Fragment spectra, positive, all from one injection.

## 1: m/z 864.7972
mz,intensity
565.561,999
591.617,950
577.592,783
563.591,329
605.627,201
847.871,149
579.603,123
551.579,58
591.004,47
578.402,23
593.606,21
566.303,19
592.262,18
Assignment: Ion formula probably C54H106NO6+. This scan alone may not settle the call. Retention time: 28.5 min.

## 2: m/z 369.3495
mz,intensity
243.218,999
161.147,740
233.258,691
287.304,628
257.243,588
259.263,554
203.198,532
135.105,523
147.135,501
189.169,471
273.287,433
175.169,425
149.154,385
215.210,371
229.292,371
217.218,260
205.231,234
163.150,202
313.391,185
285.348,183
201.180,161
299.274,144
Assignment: Ion formula probably C27H45+. This scan alone may not settle the call. Some main peaks are unassigned, so the spectrum may be mixed. Retention time: 28.7 min.

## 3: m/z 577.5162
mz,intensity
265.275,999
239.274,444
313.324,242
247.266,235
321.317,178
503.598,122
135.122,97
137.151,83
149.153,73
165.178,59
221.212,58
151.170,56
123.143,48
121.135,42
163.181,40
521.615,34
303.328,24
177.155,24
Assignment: Composition C37H69O4+; not identified further. This scan alone may not settle the call. Retention time: 28.8 min.

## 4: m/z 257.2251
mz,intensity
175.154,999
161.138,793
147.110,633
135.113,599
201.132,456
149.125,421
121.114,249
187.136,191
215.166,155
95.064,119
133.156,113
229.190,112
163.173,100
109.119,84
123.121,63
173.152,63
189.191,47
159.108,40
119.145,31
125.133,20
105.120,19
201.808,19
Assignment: Composition C19H29+; not identified further. This scan alone may not settle the call. Some main peaks are unassigned, so the spectrum may be mixed. Retention time: 28.6 min.

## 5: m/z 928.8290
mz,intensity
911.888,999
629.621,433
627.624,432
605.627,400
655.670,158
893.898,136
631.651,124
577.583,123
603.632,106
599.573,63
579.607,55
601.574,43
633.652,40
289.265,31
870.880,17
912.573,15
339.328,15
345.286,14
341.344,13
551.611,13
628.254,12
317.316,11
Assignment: Composition C59H110NO6+; not identified further. Retention time: 28.5 min.

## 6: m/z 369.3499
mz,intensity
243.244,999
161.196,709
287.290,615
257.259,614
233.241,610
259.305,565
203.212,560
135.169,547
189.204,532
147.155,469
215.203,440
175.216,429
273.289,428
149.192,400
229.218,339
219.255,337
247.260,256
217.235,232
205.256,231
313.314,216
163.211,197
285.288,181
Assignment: Composition C27H45+; not identified further. This scan alone may not settle the call. Some main peaks are unassigned, so the spectrum may be mixed. Retention time: 28.5 min.

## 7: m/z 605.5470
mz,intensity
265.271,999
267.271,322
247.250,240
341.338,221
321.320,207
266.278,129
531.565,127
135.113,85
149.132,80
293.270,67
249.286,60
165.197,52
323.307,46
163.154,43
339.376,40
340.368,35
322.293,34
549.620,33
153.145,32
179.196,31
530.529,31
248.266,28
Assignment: Ion formula probably C39H73O4+. Retention time: 28.8 min.

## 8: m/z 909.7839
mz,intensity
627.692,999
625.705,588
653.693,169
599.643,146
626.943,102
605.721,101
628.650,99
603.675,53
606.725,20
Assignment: Composition C57H106NaO6+; not identified further. This scan alone may not settle the call. Retention time: 28.8 min.

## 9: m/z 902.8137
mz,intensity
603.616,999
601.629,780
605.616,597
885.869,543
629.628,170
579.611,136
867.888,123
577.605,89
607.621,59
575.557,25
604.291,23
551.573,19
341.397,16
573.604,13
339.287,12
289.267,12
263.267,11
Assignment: Ion formula probably C57H108NO6+. Retention time: 28.5 min.

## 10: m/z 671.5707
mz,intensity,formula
303.229,999,C18H32NaO2+
671.572,932,C45H76NaO2+ precursor
369.351,152,C27H45+
161.132,50,C12H17+
147.117,46,C11H15+
149.132,28,
135.117,27,
175.147,24,
304.232,21,
109.101,20,
95.085,19,
243.211,18,
215.179,14,
287.272,12,
257.225,12,
123.117,12,
259.241,11,
203.179,11,
Assignment: Tentatively the lipid CE 18:2 (C45H76O2, [M+Na]+). Retention time: 28.7 min.

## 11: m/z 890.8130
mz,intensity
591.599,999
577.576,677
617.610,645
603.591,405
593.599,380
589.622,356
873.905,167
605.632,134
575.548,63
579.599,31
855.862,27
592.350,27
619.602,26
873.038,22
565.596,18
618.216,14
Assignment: Composition C56H108NO6+; not identified further. This scan alone may not settle the call. Retention time: 28.7 min.

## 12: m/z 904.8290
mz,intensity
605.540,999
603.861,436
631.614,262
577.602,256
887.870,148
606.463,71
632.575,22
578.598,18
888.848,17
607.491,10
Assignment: Composition C57H110NO6+; not identified further. Retention time: 28.7 min.

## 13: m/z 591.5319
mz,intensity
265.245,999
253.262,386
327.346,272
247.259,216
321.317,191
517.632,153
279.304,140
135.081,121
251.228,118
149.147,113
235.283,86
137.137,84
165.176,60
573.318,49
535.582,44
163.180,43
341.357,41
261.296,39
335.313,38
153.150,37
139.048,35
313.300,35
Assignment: Composition C38H71O4+; not identified further. This scan alone may not settle the call. Retention time: 28.5 min.

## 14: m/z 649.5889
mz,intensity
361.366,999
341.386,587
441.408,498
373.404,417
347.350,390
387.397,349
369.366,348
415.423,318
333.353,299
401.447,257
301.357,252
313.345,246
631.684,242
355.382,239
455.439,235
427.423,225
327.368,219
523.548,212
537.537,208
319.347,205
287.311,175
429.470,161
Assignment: Ion formula probably C45H77O2+. This scan alone may not settle the call. Some main peaks are unassigned, so the spectrum may be mixed. Retention time: 28.6 min.

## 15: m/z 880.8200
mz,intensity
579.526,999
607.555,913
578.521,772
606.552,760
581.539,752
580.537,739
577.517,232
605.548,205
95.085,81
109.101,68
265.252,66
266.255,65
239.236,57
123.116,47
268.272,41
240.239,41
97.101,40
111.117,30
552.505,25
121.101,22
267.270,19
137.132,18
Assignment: Composition C55H108NO6+; not identified further. What was isolated is the M+2 isotope of that ion. Retention time: 28.8 min.

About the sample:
Sample origin: Homo sapiens
Instrument: LTQ Velos ETD
Method: LC-MS/MS lipidomics, positive mode
Material: blood plasma
Project: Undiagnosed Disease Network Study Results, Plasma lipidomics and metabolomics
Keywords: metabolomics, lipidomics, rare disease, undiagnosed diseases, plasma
